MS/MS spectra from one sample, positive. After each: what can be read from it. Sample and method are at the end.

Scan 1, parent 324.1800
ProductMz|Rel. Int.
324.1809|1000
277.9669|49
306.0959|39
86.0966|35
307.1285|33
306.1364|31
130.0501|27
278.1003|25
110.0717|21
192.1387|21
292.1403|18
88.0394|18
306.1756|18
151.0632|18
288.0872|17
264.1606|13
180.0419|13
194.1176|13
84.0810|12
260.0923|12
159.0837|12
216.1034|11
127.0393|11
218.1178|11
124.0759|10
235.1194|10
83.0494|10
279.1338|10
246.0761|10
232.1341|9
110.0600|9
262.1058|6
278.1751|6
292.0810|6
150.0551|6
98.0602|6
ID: Tentative composition C17H26NO5+. Another ion of the same compound would help confirm this. It comes off at 2.1 min.

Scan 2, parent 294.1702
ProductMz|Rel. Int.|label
294.1704|1000|C16H24NO4+ (precursor)
276.1215|33|
276.1616|23|
101.0599|22|C5H9O2+
276.0857|21|
262.1280|19|
277.1191|16|
234.1498|13|C14H20NO2+
208.1338|13|C12H18NO2+
152.0710|12|C8H10NO2+
248.1655|10|C15H22NO2+
244.1184|9|
230.1181|9|C14H16NO2+
234.1136|9|C13H16NO3+
113.0598|9|C6H9O2+
111.0442|8|C6H7O2+
248.1290|8|C14H18NO3+
158.0816|8|C7H12NO3+
206.0819|8|C11H12NO3+
126.0549|5|C6H8NO2+
83.0492|5|C5H7O+
250.1808|5|C15H24NO2+
258.1494|5|C16H20NO2+
86.0604|5|C4H8NO+
ID: Ion formula C16H24NO4+; adduct and structure open. This scan alone may not settle the call. Confidence 0.97. It comes off at 2.0 min.

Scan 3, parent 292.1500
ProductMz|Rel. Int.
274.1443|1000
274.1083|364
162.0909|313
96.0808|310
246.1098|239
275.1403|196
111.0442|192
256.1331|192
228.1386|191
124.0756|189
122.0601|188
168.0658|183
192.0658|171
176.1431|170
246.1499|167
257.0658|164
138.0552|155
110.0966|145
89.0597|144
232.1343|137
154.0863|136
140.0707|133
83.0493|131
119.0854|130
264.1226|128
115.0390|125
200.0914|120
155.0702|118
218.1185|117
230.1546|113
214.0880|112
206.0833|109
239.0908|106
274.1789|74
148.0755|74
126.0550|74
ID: Likely calcium adduct ion: CaC11H28N2O2S+. Confidence 0.53. It comes off at 2.2 min.

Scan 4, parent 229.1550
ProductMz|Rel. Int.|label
116.0708|1000|C5H10NO2+
86.0966|635|C5H12N+
229.1559|207|C11H21N2O3+ (precursor)
137.0598|25|
ID: [M+H]+ of C11H20N2O3; a weak lead is H-Ile-Pro-OH, CCC(C)C(N)C(=O)N1CCCC1C(=O)O or something close to it. Class: Carboxylic acids and derivatives. Confidence 0.51. It comes off at 2.3 min.
Candidates for C11H20N2O3 [M+H]+, with the chance of each: H-Ile-Pro-OH, CCC(C)C(N)C(=O)N1CCCC1C(=O)O, p=0.18; Leucylproline, CC(C)CC(N)C(=O)N1CCCC1C(=O)O, p=0.14; other, p=0.68

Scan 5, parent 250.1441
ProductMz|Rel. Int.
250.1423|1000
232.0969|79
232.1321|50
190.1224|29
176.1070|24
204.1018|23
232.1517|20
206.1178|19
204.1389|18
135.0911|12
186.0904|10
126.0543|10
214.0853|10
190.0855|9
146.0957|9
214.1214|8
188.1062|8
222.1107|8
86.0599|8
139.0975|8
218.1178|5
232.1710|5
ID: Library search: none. No formula scored well. Neutral losses: CH2O2 to 204.1389, C2H6O to 204.1018, C2H4O2 to 190.1224. By mass alone: 86.0599 C4H8NO+. It comes off at 2.2 min.

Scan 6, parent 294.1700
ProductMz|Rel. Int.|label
294.1701|1000|C16H24NO4+ (precursor)
101.0597|51|C5H9O2+
276.1222|30|
276.1597|28|C16H22NO3+
262.1284|25|
276.0902|21|
277.1177|19|
83.0493|15|C5H7O+
248.1651|14|C15H22NO2+
220.1341|13|C13H18NO2+
234.1503|12|
258.1129|10|
245.1017|10|
248.0930|10|
124.0759|9|C7H10NO+
84.0808|9|C5H10N+
248.1281|9|C14H18NO3+
134.0601|9|C8H8NO+
258.0765|9|
230.1180|9|C14H16NO2+
212.0917|8|C10H14NO4+
153.0543|8|C8H9O3+
230.0812|8|
141.0542|8|C7H9O3+
110.0600|8|C6H8NO+
259.0811|8|
220.0979|8|C12H14NO3+
232.0968|7|C13H14NO3+
276.1925|5|
192.1021|5|C11H14NO2+
208.1336|5|C12H18NO2+
ID: Tentative composition C16H24NO4+. Confidence 0.56. It comes off at 2.2 min.

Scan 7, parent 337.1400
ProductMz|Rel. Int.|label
337.1401|1000|C16H21N2O6+ (precursor)
319.1282|358|C16H19N2O5+
301.1175|126|
291.1333|60|C15H19N2O4+
275.1393|59|C15H19N2O3+
319.0909|47|
320.1148|41|
277.1180|41|C14H17N2O4+
273.1216|37|C12H19NO6+•
319.1644|36|
305.1119|35|
101.0598|29|C5H9O2+
111.0441|29|C6H7O2+
259.1073|29|C14H15N2O3+
291.0952|28|
246.0999|27|
99.0441|26|C5H7O2+
293.1509|26|
87.0442|24|C4H7O2+
177.0935|21|
302.1028|20|C16H16NO5+
274.1069|20|C15H16NO4+
109.0648|20|C7H9O+
85.0286|20|C4H5O2+
124.0760|19|C7H10NO+
83.0493|18|C5H7O+
143.0859|18|C11H11+
305.1516|17|
287.1023|17|C15H15N2O4+
176.0920|17|C7H14NO4+
135.0807|11|
159.0806|11|
95.0493|11|
205.0988|11|
105.0701|10|
161.0602|10|
ID: C16H21N2O6+; most likely C16H20N2O6 as [M+H]+. No structure assigned. Confidence 0.77. It comes off at 2.2 min.

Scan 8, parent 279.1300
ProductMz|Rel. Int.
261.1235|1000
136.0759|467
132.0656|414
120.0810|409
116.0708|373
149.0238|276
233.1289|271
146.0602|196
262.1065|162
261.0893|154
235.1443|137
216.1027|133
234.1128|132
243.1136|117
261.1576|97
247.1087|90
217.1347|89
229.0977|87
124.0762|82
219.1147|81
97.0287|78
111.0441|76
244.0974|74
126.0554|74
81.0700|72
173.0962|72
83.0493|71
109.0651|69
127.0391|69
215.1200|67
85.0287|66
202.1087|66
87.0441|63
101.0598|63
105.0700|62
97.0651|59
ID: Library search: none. No formula scored well. By mass alone: 136.0759 C8H10NO+, 132.0656 C5H10NO3+, 127.0391 C6H7O3+, 126.0554 C6H8NO2+, 124.0762 C7H10NO+, 120.0810 C8H10N+, 116.0708 C5H10NO2+, 111.0441 C6H7O2+, 109.0651 C7H9O+, 105.0700 C8H9+, 101.0598 C5H9O2+, 97.0651 C6H9O+, 97.0287 C5H5O2+, 87.0441 C4H7O2+, 85.0287 C4H5O2+, 83.0493 C5H7O+, 81.0700 C6H9+. Possible markers: 136.0759 (tyrosine immonium), 120.0810 (phenylalanine immonium). It comes off at 2.2 min.

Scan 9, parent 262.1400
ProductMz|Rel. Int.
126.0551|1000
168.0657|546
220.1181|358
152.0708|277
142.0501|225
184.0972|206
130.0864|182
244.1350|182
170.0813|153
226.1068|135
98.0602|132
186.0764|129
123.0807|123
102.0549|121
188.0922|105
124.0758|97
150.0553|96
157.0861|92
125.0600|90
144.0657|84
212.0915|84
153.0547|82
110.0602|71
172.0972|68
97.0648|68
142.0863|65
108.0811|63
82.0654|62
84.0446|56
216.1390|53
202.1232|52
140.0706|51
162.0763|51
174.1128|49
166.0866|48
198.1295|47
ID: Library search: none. No formula scored well. By mass alone: 172.0972 C8H14NO3+, 170.0813 C8H12NO3+, 168.0657 C8H10NO3+, 162.0763 C6H12NO4+, 157.0861 C8H13O3+, 153.0547 C8H9O3+, 152.0708 C8H10NO2+, 144.0657 C6H10NO3+, 142.0863 C7H12NO2+, 142.0501 C6H8NO3+, 140.0706 C7H10NO2+, 130.0864 C6H12NO2+, 126.0551 C6H8NO2+, 125.0600 C7H9O2+, 124.0758 C7H10NO+, 123.0807 C8H11O+, 110.0602 C6H8NO+, 108.0811 C7H10N+, 102.0549 C4H8NO2+, 98.0602 C5H8NO+, 97.0648 C6H9O+, 84.0446 C4H6NO+, 82.0654 C5H8N+. It comes off at 2.0 min.

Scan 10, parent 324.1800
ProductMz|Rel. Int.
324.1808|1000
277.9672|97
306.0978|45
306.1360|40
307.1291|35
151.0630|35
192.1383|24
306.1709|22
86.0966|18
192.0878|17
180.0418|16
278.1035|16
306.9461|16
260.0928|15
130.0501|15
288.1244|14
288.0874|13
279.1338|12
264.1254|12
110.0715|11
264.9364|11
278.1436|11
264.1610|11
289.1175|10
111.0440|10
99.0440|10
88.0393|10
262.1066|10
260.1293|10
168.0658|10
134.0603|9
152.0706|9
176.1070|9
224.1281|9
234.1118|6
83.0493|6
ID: Tentative composition C17H26NO5+. This scan alone may not settle the call. It comes off at 2.3 min.

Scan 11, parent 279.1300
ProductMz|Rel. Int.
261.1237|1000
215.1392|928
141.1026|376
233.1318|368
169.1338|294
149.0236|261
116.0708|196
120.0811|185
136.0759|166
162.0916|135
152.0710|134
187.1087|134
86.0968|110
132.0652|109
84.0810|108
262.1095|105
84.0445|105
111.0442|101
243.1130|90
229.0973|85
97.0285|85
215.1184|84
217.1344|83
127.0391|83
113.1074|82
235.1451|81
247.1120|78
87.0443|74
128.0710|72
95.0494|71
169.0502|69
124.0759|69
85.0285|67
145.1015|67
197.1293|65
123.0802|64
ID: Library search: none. No formula scored well. By mass alone: 169.1338 C9H17N2O+, 152.0710 C8H10NO2+, 141.1026 C7H13N2O+, 136.0759 C8H10NO+, 132.0652 C5H10NO3+, 128.0710 C6H10NO2+, 127.0391 C6H7O3+, 124.0759 C7H10NO+, 123.0802 C8H11O+, 120.0811 C8H10N+, 116.0708 C5H10NO2+, 113.1074 C6H13N2+, 111.0442 C6H7O2+, 97.0285 C5H5O2+, 95.0494 C6H7O+, 87.0443 C4H7O2+, 86.0968 C5H12N+, 85.0285 C4H5O2+, 84.0810 C5H10N+, 84.0445 C4H6NO+. Possible markers: 136.0759 (tyrosine immonium), 120.0811 (phenylalanine immonium). It comes off at 2.0 min.

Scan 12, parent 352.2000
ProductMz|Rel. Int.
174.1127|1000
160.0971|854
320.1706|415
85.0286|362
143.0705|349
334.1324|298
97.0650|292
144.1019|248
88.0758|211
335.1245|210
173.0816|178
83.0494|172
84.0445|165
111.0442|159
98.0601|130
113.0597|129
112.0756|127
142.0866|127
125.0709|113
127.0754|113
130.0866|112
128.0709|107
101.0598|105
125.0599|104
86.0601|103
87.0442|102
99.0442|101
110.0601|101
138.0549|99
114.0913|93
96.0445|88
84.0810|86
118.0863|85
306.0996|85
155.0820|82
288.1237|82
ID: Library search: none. No formula scored well. By mass alone: 174.1127 C8H16NO3+, 160.0971 C7H14NO3+, 155.0820 C7H11N2O2+, 144.1019 C7H14NO2+, 143.0705 C7H11O3+, 142.0866 C7H12NO2+, 138.0549 C7H8NO2+, 130.0866 C6H12NO2+, 128.0709 C6H10NO2+, 127.0754 C7H11O2+, 125.0709 C6H9N2O+, 125.0599 C7H9O2+, 118.0863 C5H12NO2+, 114.0913 C6H12NO+, 113.0597 C6H9O2+, 112.0756 C6H10NO+, 111.0442 C6H7O2+, 110.0601 C6H8NO+, 101.0598 C5H9O2+, 99.0442 C5H7O2+, 98.0601 C5H8NO+, 97.0650 C6H9O+, 96.0445 C5H6NO+, 88.0758 C4H10NO+, 87.0442 C4H7O2+, 86.0601 C4H8NO+, 85.0286 C4H5O2+, 84.0810 C5H10N+, 84.0445 C4H6NO+, 83.0494 C5H7O+. Possible markers: 84.0445 (glutamate or glutamine fragment). It comes off at 2.2 min.

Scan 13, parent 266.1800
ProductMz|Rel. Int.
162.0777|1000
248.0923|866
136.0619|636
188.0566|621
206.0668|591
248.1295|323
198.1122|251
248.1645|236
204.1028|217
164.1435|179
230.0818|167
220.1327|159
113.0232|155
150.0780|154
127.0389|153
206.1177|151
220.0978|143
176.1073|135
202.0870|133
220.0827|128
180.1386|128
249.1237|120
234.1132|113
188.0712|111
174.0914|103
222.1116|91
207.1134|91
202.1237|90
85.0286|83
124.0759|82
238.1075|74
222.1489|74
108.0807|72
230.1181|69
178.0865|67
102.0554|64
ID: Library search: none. No formula scored well. It comes off at 2.1 min.

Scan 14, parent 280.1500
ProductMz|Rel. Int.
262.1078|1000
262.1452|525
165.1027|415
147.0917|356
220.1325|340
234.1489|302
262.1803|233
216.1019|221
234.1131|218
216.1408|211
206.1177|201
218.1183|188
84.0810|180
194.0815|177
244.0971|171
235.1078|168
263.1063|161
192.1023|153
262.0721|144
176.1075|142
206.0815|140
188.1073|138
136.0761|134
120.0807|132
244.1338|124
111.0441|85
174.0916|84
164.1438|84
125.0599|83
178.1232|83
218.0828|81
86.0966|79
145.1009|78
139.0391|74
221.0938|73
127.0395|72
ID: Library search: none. No formula scored well. By mass alone: 165.1027 C9H13N2O+, 164.1438 C11H18N+, 136.0761 C8H10NO+, 111.0441 C6H7O2+, 86.0966 C5H12N+, 84.0810 C5H10N+. Possible markers: 84.0810 (lysine or pipecolate immonium). It comes off at 2.1 min.

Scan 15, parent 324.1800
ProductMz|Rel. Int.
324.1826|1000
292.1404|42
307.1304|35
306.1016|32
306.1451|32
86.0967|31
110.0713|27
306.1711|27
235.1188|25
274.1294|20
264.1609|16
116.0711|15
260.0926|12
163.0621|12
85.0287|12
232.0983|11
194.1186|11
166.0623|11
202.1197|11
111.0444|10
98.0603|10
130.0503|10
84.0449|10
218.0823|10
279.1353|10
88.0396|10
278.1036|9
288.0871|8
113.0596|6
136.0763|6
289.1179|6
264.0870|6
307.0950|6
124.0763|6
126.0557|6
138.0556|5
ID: Tentative composition C17H26NO5+. This scan alone may not settle the call. It comes off at 2.0 min.

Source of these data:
Source given for the study: environmental samples
Instrument: Q Exactive
Study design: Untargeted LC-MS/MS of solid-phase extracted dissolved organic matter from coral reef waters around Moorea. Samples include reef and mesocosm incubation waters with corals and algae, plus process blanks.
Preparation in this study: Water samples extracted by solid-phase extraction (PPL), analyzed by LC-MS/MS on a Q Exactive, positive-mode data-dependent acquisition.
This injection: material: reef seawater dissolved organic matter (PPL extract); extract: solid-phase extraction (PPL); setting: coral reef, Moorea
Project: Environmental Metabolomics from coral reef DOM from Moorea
